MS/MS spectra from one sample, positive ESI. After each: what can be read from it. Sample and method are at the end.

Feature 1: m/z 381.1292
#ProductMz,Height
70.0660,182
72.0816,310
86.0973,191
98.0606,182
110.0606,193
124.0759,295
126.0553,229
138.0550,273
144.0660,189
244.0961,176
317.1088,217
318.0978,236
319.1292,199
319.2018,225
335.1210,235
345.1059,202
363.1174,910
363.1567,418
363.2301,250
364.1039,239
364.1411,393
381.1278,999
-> Precursor loses NH3 to 364.1039. Low-mass fragments fit 144.0660 C6H10NO3+, 126.0553 C6H8NO2+, 124.0759 C7H10NO+, 110.0606 C6H8NO+, 98.0606 C5H8NO+, 86.0973 C5H12N+, 72.0816 C4H10N+, 70.0660 C4H8N+. Often a marker: 86.0973 (leucine or isoleucine immonium), 70.0660 (proline immonium); isomers are possible. Eluted at 199 s.

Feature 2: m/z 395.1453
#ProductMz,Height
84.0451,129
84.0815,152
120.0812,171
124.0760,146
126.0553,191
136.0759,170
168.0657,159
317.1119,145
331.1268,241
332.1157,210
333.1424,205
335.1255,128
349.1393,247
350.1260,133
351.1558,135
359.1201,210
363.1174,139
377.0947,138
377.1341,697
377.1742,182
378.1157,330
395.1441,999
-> Ion formula probably C18H23N2O8+. Eluted at 200 s.
Peak formulas, by exact mass: 84.0451 C4H6NO+ | 84.0815 C5H10N+ | 120.0812 C8H10N+ | 124.0760 C7H10NO+ | 126.0553 C6H8NO2+ | 136.0759 C8H10NO+ | 168.0657 C8H10NO3+ | 317.1119 C13H19NO8+• | 331.1268 C14H21NO8+• | 335.1255 C16H19N2O6+ (C2H4O2 lost) | 349.1393 C17H21N2O6+ (CH2O2 lost) | 350.1260 C17H20NO7+ (CH3NO lost) | 351.1558 C17H23N2O6+ (CO2 lost) | 377.1341 C18H21N2O7+ (H2O lost) | 395.1441 C18H23N2O8+ precursor

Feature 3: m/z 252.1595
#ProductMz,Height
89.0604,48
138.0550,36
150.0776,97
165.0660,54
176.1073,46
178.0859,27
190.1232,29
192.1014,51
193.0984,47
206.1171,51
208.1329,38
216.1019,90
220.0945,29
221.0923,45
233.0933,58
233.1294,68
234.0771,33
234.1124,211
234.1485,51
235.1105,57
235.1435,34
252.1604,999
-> Ion formula probably C14H22NO3+. Eluted at 202 s.

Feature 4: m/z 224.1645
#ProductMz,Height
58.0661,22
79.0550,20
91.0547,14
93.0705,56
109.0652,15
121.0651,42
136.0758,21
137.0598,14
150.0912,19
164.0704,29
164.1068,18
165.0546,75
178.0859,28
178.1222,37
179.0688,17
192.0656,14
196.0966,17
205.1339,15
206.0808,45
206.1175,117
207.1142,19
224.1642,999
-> Likely formula C13H21NO2 ([M+H]+, ion C13H22NO2+). Eluted at 196 s.

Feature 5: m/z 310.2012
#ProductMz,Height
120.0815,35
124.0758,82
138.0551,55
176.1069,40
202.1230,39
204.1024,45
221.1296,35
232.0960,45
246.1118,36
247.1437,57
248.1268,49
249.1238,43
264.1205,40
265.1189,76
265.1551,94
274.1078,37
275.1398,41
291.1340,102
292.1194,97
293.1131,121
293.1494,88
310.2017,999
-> Ion formula probably C17H28NO4+. A better scan would help confirm this. Eluted at 203 s.

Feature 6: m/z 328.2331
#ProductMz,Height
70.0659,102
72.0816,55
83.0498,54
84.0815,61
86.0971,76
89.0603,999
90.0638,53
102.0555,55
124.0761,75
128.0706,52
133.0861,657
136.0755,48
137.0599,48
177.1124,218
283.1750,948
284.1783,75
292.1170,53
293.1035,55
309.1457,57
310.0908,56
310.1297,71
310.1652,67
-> Likely formula C14H30O7 ([M+NH4]+, ion C14H34NO7+). Eluted at 197 s.
Peak formulas, by exact mass: 83.0498 C5H7O+ | 89.0603 C4H9O2+ | 137.0599 C8H9O2+ | 177.1124 C8H17O4+ | 283.1750 C12H27O7+ (C2H7N lost)
Structure candidates for C14H30O7 [M+NH4]+, most likely first: CCOCCOCCOCCOCCOCCOCCO 12% | CCC(O)COCCOCCOCCOCCOCCO 3% | not listed 85%

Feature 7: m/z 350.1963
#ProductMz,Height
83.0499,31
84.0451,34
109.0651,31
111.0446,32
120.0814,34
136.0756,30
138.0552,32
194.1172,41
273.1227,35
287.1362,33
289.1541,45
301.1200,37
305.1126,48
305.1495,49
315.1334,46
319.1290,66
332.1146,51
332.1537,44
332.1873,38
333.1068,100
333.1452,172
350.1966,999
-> Precursor loses H2O to 332.1873. Low-mass fragments fit 138.0552 C7H8NO2+, 120.0814 C8H10N+, 111.0446 C6H7O2+, 109.0651 C7H9O+, 84.0451 C4H6NO+, 83.0499 C5H7O+. Often a marker: 120.0814 (phenylalanine immonium), 84.0451 (glutamate or glutamine fragment); isomers are possible. Eluted at 202 s.

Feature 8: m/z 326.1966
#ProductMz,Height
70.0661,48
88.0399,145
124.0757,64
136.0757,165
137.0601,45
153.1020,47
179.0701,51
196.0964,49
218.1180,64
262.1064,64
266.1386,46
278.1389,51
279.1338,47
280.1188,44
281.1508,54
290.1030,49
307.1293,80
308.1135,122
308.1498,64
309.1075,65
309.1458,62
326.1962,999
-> Ion formula probably C17H28NO5+. A better scan would help confirm this. Eluted at 202 s.

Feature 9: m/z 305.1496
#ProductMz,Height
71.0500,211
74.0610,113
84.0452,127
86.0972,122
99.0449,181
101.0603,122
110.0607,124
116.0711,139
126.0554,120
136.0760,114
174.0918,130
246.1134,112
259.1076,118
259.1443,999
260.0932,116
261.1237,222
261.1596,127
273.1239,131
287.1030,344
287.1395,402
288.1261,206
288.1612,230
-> Precursor loses H2O to 287.1395, CH4O to 273.1239, CO2 to 261.1596, CH2O2 to 259.1443. Low-mass fragments fit 136.0760 C8H10NO+, 126.0554 C6H8NO2+, 116.0711 C5H10NO2+, 110.0607 C6H8NO+, 101.0603 C5H9O2+, 99.0449 C5H7O2+, 86.0972 C5H12N+, 84.0452 C4H6NO+, 71.0500 C4H7O+. Eluted at 197 s.

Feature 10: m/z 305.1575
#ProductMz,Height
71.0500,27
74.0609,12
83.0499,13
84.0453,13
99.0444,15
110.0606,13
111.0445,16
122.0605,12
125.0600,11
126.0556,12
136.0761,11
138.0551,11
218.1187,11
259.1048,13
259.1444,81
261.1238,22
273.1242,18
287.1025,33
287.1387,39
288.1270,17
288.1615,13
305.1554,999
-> Low-mass fragments fit 138.0551 C7H8NO2+, 136.0761 C8H10NO+, 126.0556 C6H8NO2+, 125.0600 C7H9O2+, 122.0605 C7H8NO+, 111.0445 C6H7O2+, 110.0606 C6H8NO+, 99.0444 C5H7O2+, 84.0453 C4H6NO+, 83.0499 C5H7O+, 74.0609 C3H8NO+, 71.0500 C4H7O+. Often a marker: 84.0453 (glutamate or glutamine fragment); isomers are possible. Eluted at 197 s.

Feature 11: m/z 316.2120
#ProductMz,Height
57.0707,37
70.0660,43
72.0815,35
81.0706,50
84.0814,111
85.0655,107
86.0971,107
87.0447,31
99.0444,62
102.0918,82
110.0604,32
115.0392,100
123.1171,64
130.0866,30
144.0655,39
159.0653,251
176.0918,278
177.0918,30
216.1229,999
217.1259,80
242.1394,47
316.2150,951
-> Ranked ion formulas (unconfirmed): C16H30NO5+, score 0.86. If right, neutral C16H29NO5, [M+H]+. Under C16H30NO5+: main product ions: 242.1394 C12H20NO4+, 216.1229 C10H18NO4+, 176.0918 C7H14NO4+, 159.0653 C7H11O4+, 123.1171 C9H15+, 115.0392 C5H7O3+, 102.0918 C5H12NO+, 99.0444 C5H7O2+, 86.0971 C5H12N+, 85.0655 C5H9O+, 84.0814 C5H10N+, 81.0706 C6H9+, 70.0660 C4H8N+. Eluted at 203 s.

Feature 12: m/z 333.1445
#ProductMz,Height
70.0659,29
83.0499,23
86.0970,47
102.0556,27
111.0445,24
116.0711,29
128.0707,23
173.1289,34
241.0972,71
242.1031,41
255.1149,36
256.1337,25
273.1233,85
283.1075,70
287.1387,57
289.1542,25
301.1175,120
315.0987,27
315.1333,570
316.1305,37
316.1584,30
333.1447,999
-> Likely formula C17H20N2O5 ([M+H]+, ion C17H21N2O5+). Eluted at 204 s.

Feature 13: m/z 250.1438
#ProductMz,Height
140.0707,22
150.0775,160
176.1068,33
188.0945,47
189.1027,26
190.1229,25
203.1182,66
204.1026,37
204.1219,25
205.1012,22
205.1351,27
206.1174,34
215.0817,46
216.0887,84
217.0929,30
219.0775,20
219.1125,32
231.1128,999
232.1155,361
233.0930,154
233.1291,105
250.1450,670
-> Ion formula probably C14H20NO3+. Eluted at 203 s.

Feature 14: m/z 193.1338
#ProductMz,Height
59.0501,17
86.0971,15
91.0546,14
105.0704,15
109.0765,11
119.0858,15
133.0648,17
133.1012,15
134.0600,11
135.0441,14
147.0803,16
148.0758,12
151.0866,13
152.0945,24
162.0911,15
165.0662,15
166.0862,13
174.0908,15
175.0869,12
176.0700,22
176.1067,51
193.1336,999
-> Likely formula C11H16N2O ([M+H]+, ion C11H17N2O+). Eluted at 197 s.
Peak formulas, by exact mass: 59.0501 C3H7O+ | 86.0971 C5H12N+ | 91.0546 C7H7+ | 105.0704 C8H9+ (C3H8N2O lost) | 109.0765 C6H9N2+ (C5H8O lost) | 119.0858 C9H11+ (C2H6N2O lost) | 133.0648 C9H9O+ (C2H8N2 lost) | 134.0600 C8H8NO+ (C3H9N lost) | 147.0803 C10H11O+ (CH6N2 lost) | 148.0758 C9H10NO+ (C2H7N lost) | 151.0866 C8H11N2O+ (C3H6 lost) | 152.0945 C8H12N2O+• | 162.0911 C10H12NO+ (CH5N lost) | 176.1067 C11H14NO+ (NH3 lost) | 193.1336 C11H17N2O+ precursor

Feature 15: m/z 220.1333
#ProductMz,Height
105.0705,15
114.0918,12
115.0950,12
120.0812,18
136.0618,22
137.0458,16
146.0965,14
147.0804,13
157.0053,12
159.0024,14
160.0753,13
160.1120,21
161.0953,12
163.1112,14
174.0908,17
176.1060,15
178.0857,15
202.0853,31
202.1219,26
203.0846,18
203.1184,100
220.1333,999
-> Likely formula C13H17NO2 ([M+H]+, ion C13H18NO2+). Eluted at 196 s.

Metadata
Source given for the study: environmental samples
Preparation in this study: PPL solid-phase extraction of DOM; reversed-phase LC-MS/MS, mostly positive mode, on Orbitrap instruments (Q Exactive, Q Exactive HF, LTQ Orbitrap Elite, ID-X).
Material: algae extract 15% in marine DOM
Extract: PPL solid-phase extraction
Method: laboratory 12
Dataset: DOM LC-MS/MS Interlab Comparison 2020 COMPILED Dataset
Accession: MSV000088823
